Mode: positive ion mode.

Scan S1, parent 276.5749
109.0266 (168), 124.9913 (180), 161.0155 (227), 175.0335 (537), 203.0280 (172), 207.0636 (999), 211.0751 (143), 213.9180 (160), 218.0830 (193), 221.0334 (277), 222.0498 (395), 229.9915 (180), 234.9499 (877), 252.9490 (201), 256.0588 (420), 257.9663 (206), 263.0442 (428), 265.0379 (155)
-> No confident formula. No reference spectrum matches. It comes off at 2.8 min.

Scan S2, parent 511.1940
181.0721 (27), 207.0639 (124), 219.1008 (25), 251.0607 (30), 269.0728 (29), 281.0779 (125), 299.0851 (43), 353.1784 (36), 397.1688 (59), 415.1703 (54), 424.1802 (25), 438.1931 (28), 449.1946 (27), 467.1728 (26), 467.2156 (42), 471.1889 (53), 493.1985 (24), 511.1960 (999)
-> Tentative composition C26H32NaO9+. This scan alone may not settle the call. (p = 0.79). It comes off at 2.6 min.
Annotated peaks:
181.0721: C6H13O6+
415.1703: C21H28NaO7+ (C5H4O2 lost)
449.1946: C25H30NaO6+ (CH2O3 lost)
511.1960: C26H32NaO9+ precursor

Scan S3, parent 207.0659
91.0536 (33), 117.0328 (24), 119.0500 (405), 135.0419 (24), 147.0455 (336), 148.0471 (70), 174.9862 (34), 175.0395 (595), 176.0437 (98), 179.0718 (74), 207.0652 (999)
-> [M+H-H2O]+ of C11H12O5; best candidate, uncertain: Sinapic acid, COc1cc(C=CC(=O)O)cc(OC)c1O. This scan alone may not settle the call. (p = 0.55). It comes off at 2.8 min.
Annotated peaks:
91.0536: C7H7+ (C4H4O4 lost)
117.0328: C8H5O+ (C3H6O3 lost)
119.0500: C8H7O+ (C3H4O3 lost)
175.0395: C10H7O3+ (CH4O lost)
207.0652: C11H11O4+ precursor
Chance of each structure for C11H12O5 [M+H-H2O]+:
Sinapic acid, COc1cc(C=CC(=O)O)cc(OC)c1O 55%
not listed 45%

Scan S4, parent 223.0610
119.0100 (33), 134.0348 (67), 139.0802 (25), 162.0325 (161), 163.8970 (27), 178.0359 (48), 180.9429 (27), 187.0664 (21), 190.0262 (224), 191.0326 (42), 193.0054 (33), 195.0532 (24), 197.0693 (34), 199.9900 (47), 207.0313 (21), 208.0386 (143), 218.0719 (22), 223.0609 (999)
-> Likely formula C11H10O5 ([M+H]+, ion C11H11O5+). (p = 0.87). It comes off at 2.8 min.
Annotated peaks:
191.0326: C10H7O4+ (CH4O lost)
223.0609: C11H11O5+ precursor
Chance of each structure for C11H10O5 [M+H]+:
Fraxidin, COc1cc2ccc(=O)oc2c(O)c1OC 21%
Pisonin A, COc1cc2occc(=O)c2c(O)c1OC 9%
6-hydroxy-5,7-dimethoxychromen-4-one, COc1cc2occc(=O)c2c(OC)c1O 6%
Leptodactylone, COc1cc(OC)c2ccc(=O)oc2c1O 5%
not listed 59%

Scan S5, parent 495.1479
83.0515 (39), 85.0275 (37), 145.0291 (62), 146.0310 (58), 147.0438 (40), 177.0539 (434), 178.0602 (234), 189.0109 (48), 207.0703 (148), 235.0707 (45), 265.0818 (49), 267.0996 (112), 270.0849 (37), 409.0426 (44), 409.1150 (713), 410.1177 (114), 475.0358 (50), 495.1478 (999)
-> Likely formula C21H28O12 ([M+Na]+, ion C21H28NaO12+). Another ion of the same compound would help confirm this. (p = 0.88). It comes off at 2.8 min.
Annotated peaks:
85.0275: C4H5O2+
145.0291: C9H5O2+
147.0438: C9H7O2+
177.0539: C10H9O3+
235.0707: C14H12NaO2+
265.0818: C15H14NaO3+
409.1150: C19H21O10+ (C2H7NaO2 lost)
495.1478: C21H28NaO12+ precursor

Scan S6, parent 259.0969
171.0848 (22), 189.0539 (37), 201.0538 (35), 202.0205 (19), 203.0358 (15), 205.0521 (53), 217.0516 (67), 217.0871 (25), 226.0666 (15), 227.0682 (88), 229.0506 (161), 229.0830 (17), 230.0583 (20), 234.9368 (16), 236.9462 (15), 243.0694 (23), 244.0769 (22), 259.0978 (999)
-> Likely formula C15H14O4 ([M+H]+, ion C15H15O4+). This scan alone may not settle the call. (p = 0.74). It comes off at 2.6 min.
Annotated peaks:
189.0539: C11H9O3+ (C4H6O lost)
201.0538: C12H9O3+ (C3H6O lost)
217.0871: C13H13O3+ (C2H2O lost)
227.0682: C14H11O3+ (CH4O lost)
229.0506: C13H9O4+ (C2H6 lost)
259.0978: C15H15O4+ precursor

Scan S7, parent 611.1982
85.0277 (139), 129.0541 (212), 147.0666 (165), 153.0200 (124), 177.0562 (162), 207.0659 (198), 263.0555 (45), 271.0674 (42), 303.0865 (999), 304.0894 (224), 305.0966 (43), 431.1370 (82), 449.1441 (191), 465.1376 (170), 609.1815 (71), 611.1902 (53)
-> [M+H]+ of C28H34O15; a weak lead is Hesperidin, COc1ccc(C2CC(=O)c3c(O)cc(OC4OC(COC5OC(C)C(O)C(O)C5O)C(O)C(O)C4O)cc3O2)cc1O or something close to it. Likely class: Flavonoids. (p = 0.66). It comes off at 2.7 min.
Annotated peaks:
85.0277: C4H5O2+
129.0541: C6H9O3+
207.0659: C11H11O4+
263.0555: C13H11O6+
271.0674: C8H15O10+
303.0865: C16H15O6+
305.0966: C23H13O+
449.1441: C22H25O10+ (C6H10O5 lost)
465.1376: C22H25O11+ (C6H10O4 lost)
611.1902: C28H35O15+ precursor
Chance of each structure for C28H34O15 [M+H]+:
Hesperidin, COc1ccc(C2CC(=O)c3c(O)cc(OC4OC(COC5OC(C)C(O)C(O)C5O)C(O)C(O)C4O)cc3O2)cc1O 66%
Clematin, COc1cc(C2CC(=O)c3c(O)cc(OC4OC(COC5OC(C)C(O)C(O)C5O)C(O)C(O)C4O)cc3O2)ccc1O 4%
Neohesperidin, COc1ccc(C2CC(=O)c3c(O)cc(OC4OC(CO)C(O)C(O)C4OC4OC(C)C(O)C(O)C4O)cc3O2)cc1O 4%
COc1ccc(C=CC(=O)c2c(O)cc(OC3OC(CO)C(O)C(O)C3OC3OC(C)C(O)C(O)C3O)cc2O)cc1O 3%
not listed 23%

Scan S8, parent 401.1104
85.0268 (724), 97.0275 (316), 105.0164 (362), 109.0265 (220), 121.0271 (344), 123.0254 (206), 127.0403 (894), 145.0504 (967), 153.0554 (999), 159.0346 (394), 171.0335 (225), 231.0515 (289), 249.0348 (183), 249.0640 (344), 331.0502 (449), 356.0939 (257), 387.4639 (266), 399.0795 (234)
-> Tentative composition C17H21O11+. This scan alone may not settle the call. Some main peaks are unassigned, so the spectrum may be mixed. It comes off at 2.5 min.

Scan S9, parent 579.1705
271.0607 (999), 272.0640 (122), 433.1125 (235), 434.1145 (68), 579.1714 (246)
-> [M+H]+ of C27H30O14; a weak lead is Isorhoifolin, CC1OC(OCC2OC(Oc3cc(O)c4c(=O)cc(-c5ccc(O)cc5)oc4c3)C(O)C(O)C2O)C(O)C(O)C1O or something close to it. (p = 0.66). It comes off at 2.7 min.
Annotated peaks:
271.0607: C15H11O5+
433.1125: C21H21O10+ (C6H10O4 lost)
579.1714: C27H31O14+ precursor
Chance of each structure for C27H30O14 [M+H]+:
Isorhoifolin, CC1OC(OCC2OC(Oc3cc(O)c4c(=O)cc(-c5ccc(O)cc5)oc4c3)C(O)C(O)C2O)C(O)C(O)C1O 66%
not listed 34%

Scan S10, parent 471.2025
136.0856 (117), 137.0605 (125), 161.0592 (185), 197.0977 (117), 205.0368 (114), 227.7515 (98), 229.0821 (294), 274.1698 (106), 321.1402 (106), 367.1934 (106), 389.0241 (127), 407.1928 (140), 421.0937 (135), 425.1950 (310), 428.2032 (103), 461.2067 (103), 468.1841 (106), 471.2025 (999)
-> Ion formula C26H31O8+; adduct and structure open. This scan alone may not settle the call. It comes off at 2.6 min.

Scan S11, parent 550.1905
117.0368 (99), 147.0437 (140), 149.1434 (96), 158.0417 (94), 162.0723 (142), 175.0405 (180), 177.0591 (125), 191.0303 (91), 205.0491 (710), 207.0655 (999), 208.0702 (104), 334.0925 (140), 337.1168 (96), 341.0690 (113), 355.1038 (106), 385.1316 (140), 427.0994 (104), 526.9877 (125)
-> Likely formula C26H31NO12 ([M+H]+, ion C26H32NO12+). This scan alone may not settle the call. (p = 0.88). It comes off at 2.7 min.
Annotated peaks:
147.0437: C9H7O2+
205.0491: C11H9O4+
207.0655: C11H11O4+
334.0925: C16H16NO7+
341.0690: C11H17O12+
355.1038: C16H19O9+ (C10H13NO3 lost)
385.1316: C14H25O12+ (C12H7N lost)
Chance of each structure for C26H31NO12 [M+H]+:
COc1cc(C(O)C(CO)Oc2c(OC)cc(C=CC(=O)NC(CCC(=O)O)C(=O)O)cc2OC)ccc1O (in silico) 13%
not listed 87%

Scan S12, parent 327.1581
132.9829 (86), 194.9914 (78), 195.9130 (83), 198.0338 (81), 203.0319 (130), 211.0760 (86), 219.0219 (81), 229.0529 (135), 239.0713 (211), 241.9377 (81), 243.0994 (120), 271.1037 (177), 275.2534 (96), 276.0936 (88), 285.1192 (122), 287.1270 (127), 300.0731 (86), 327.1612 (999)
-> Ion formula C20H23O4+; adduct and structure open. This scan alone may not settle the call. It comes off at 2.7 min.

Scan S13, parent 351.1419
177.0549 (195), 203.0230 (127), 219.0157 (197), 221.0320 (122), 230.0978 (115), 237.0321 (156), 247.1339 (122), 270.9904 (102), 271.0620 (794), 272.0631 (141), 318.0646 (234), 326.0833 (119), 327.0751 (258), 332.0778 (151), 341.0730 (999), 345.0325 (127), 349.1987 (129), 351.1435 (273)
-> Ion formula C16H24NaO7+; adduct and structure open. This scan alone may not settle the call. Some main peaks are unassigned, so the spectrum may be mixed. It comes off at 2.7 min.

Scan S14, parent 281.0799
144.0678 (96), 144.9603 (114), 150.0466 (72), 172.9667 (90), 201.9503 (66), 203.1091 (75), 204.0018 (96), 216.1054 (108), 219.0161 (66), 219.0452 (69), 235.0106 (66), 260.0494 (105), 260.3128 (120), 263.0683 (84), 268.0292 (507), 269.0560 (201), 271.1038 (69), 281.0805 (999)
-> Ion formula C15H14NaO4+; adduct and structure open. Another ion of the same compound would help confirm this. Some main peaks are unassigned, so the spectrum may be mixed. It comes off at 2.6 min.

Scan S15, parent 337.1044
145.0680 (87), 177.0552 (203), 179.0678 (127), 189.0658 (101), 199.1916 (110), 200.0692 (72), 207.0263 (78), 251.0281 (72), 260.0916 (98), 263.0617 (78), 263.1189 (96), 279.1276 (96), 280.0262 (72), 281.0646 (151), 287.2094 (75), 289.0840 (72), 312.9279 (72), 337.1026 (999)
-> Tentative composition C18H18NaO5+. This scan alone may not settle the call. It comes off at 2.8 min.

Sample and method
Source: Citrus sinensis
MS platform: maXis 4G
Preparation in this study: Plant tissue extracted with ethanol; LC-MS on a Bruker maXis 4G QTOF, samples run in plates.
Run details: hlb disease rating: 3.5; genotype: rootstock: Sour Orange; strain: Parson Brown; material: Budwood; health: Sick
Data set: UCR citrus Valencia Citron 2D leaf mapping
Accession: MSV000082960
